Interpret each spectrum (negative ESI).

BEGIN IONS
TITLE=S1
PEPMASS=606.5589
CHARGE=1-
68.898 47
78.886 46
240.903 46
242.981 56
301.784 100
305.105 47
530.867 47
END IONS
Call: Reads as inorganic or metal-containing ion. RT = 413 s CE 40.

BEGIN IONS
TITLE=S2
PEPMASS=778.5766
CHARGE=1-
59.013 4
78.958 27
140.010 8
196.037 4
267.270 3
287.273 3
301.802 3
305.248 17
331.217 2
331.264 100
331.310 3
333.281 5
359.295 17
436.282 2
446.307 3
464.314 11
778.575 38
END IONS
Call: A weak lead: PE O-40:5, C45H82NO7P, [M-H]-. RT = 414 s CE 40.
Assigned peaks: 778.575 C45H81NO7P- (precursor); 464.314 C23H47NO6P-; 359.295 C24H39O2-; 333.281 C22H37O2-; 331.264 C22H35O2-; 305.248 C20H33O2-

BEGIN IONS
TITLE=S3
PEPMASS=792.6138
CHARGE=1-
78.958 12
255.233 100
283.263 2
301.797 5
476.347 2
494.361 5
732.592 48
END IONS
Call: A weak lead: PC O-34:0, C42H86NO7P, [M+HCOO]-. RT = 413 s CE 40.
Assigned peaks: 732.592 C41H83NO7P- loss of C2H4O2; 494.361 C25H53NO6P-; 255.233 C16H31O2-

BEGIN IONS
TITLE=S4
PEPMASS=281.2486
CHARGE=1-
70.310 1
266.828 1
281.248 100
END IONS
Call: Tentative composition C18H33O2-. This scan alone may not settle the call. RT = 419 s CE 40.

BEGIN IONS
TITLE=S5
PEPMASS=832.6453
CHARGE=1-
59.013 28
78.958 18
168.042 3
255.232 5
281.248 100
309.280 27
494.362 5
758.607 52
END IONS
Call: A weak lead: PC O-36:1, C44H88NO7P, [M+CH3COO]-. RT = 415 s CE 40.
Assigned peaks: 758.607 C43H85NO7P- loss of C3H6O2; 494.362 C25H53NO6P-; 309.280 C20H37O2-; 281.248 C18H33O2-; 255.232 C16H31O2-

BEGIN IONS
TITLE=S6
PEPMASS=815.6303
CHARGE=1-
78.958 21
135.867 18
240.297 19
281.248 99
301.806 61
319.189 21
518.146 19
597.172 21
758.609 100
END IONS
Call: Tentative composition C45H88N2O8P-. RT = 418 s CE 40.

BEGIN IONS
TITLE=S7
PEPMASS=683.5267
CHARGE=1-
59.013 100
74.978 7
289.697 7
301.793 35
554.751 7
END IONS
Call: Tentative composition C43H71O6-. RT = 411 s CE 40.

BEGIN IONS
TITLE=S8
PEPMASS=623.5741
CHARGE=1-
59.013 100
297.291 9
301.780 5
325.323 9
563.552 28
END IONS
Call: Tentative composition C38H75N2O4-. RT = 416 s CE 40.

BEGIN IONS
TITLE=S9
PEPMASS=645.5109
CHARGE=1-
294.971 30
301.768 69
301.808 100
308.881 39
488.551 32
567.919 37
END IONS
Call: Reads as inorganic or metal-containing ion. RT = 425 s CE 40.

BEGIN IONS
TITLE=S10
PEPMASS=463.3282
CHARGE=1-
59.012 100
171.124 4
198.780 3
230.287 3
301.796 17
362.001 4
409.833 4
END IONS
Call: Tentative composition C24H47O8-. This scan alone may not settle the call. RT = 422 s CE 40.

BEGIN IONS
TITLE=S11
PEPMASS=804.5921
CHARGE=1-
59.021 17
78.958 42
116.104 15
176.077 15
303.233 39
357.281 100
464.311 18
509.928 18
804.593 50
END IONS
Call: Tentative composition C47H83NO7P-. This scan alone may not settle the call. RT = 423 s CE 40.

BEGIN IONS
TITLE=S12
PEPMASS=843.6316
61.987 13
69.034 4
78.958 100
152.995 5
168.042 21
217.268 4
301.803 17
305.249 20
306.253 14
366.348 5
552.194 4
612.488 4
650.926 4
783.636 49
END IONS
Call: Tentative composition C47H89NO9P-. The selected precursor is its M+1 isotope peak. The spectrum may be mixed. RT = 409 s CE 40.

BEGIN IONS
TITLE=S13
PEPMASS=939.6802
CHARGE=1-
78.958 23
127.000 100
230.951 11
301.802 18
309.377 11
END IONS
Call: Tentative composition C50H97N2NaO10P-. Another ion of the same compound would help confirm this. RT = 424 s CE 40.

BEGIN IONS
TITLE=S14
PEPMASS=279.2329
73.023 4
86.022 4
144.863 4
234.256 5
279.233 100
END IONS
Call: Tentative composition C18H31O2-. May be an in-source fragment. RT = 414 s CE 40.

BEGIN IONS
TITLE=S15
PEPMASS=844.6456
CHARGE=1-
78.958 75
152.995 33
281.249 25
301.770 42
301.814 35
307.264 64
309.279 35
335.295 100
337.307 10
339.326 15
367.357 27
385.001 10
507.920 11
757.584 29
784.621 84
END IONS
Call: Tentative composition C47H91NO9P-. RT = 421 s CE 40.
Assigned peaks: 784.621 C45H87NO7P- loss of C2H4O2; 367.357 C24H47O2-; 339.326 C22H43O2-; 335.295 C22H39O2-; 309.279 C20H37O2-; 307.264 C20H35O2-; 281.249 C18H33O2-; 152.995 C3H6O5P-

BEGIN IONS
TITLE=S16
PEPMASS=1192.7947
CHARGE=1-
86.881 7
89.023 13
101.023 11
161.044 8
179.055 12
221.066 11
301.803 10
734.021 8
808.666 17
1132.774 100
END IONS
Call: Tentatively iGb3Cer d18:1/24:1, CCCCCCCCC=CCCCCCCCCCCCCCC(=O)NC(COC1OC(CO)C(OC2OC(CO)C(O)C(OC3OC(CO)C(O)C(O)C3O)C2O)C(O)C1O)C(O)C=CCCCCCCCCCCCCC or a related isomer (C60H111NO18, [M+CH3COO]-). RT = 415 s CE 40.
Assigned peaks: 1132.774 C60H110NO18- loss of C2H4O2; 808.666 C48H90NO8-; 221.066 C8H13O7-; 179.055 C6H11O6-; 101.023 C4H5O3-; 89.023 C3H5O3-

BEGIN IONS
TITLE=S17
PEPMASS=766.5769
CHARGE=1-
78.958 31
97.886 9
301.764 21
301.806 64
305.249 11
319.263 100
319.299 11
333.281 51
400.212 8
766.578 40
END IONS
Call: Tentative composition C44H81NO7P-. This scan alone may not settle the call. RT = 423 s CE 40.

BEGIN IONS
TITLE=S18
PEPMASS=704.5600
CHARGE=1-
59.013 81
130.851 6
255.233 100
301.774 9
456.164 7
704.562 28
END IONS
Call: A weak lead: PE O-34:0, C39H80NO7P, [M-H]-. RT = 426 s CE 40.
Assigned peaks: 704.562 C39H79NO7P- (precursor); 255.233 C16H31O2-

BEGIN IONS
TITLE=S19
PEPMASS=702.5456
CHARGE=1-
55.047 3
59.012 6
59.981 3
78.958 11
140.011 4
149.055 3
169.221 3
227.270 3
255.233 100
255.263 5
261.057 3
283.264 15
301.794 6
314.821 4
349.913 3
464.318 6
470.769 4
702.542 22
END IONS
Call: A weak lead: PE O-34:1, C39H78NO7P, [M-H]-. This scan alone may not settle the call. RT = 417 s CE 40.
Assigned peaks: 702.542 C39H77NO7P- (precursor); 283.264 C18H35O2-; 255.233 C16H31O2-

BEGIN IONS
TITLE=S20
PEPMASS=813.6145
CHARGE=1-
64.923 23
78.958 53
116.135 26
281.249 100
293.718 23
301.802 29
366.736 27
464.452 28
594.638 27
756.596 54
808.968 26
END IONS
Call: Tentative composition C45H86N2O8P-. RT = 410 s CE 40.

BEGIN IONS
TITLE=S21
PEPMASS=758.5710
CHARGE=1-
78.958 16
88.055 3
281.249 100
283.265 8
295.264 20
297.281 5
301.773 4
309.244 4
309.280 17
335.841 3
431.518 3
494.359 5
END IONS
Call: Likely formula C42H82NO8P ([M-H]-, ion C42H81NO8P-). Likely class: Glycerophospholipids. RT = 418 s CE 40.
Assigned peaks: 309.280 C20H37O2-; 295.264 C19H35O2-; 283.265 C18H35O2-; 281.249 C18H33O2-

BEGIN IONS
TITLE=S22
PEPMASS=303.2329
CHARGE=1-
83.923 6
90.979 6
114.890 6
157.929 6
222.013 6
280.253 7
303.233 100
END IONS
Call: Tentative composition C20H31O2-. This scan alone may not settle the call. RT = 417 s CE 40.

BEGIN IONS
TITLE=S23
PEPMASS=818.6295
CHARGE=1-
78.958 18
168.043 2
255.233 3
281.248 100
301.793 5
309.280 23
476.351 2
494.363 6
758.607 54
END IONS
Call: A weak lead: PC O-36:1, C44H88NO7P, [M+HCOO]-. RT = 416 s CE 40.
Assigned peaks: 758.607 C43H85NO7P- loss of C2H4O2; 309.280 C20H37O2-; 281.248 C18H33O2-

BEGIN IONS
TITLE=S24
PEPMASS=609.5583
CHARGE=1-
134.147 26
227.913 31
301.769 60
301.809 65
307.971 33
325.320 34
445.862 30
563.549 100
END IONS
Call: Ion formula C37H73N2O4-; adduct and structure open. Some main peaks are unassigned, so the spectrum may be mixed. RT = 416 s CE 40.

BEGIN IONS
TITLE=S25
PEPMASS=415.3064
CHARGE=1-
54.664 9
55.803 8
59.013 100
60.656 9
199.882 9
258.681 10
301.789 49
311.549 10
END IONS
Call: Tentative composition C23H43O6-. This scan alone may not settle the call. RT = 424 s CE 40.

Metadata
Source: Homo sapiens; Rickettsia parkeri
Mass spectrometer: Thermo Q Exactive HF hybrid Orbitrap
Treatment: Rickettsia parkeri infection
Time: 4 days
Material: A549 cells
Strain: A549
Title: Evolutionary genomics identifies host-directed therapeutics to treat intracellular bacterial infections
